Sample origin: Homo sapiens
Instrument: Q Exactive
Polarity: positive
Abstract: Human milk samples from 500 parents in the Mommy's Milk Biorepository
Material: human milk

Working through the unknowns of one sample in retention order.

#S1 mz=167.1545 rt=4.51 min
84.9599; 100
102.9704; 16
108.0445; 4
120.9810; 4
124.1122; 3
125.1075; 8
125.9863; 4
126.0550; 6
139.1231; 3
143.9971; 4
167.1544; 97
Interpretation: Ion formula probably C10H19N2+. The call may need more than this one scan. Much of the strong signal is not assigned to this ion.

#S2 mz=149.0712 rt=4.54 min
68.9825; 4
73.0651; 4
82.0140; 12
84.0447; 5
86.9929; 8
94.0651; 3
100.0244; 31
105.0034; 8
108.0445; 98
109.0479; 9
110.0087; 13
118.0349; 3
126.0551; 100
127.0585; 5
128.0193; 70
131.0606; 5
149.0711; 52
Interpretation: Composition C8H9N2O+; not identified further. Much of the strong signal is not assigned to this ion.

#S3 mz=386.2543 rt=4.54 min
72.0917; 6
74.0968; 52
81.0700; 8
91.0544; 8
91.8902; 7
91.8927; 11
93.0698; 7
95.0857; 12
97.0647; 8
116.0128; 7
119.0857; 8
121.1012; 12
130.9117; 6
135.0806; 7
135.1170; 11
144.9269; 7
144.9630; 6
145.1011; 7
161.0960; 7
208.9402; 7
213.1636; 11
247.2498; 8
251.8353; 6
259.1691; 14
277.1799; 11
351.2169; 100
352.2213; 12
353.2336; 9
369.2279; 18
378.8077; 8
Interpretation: Ion formula probably C20H36NO6+.
Fragment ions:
- 81.0700 = C6H9+
- 91.0544 = C7H7+
- 93.0698 = C7H9+
- 95.0857 = C7H11+
- 97.0647 = C6H9O+
- 119.0857 = C9H11+
- 121.1012 = C9H13+
- 135.0806 = C9H11O+
- 135.1170 = C10H15+
- 145.1011 = C11H13+
- 161.0960 = C11H13O+
- 259.1691 = C17H23O2+
- 277.1799 = C17H25O3+
- 351.2169 = C20H31O5+
- 369.2279 = C20H33O6+
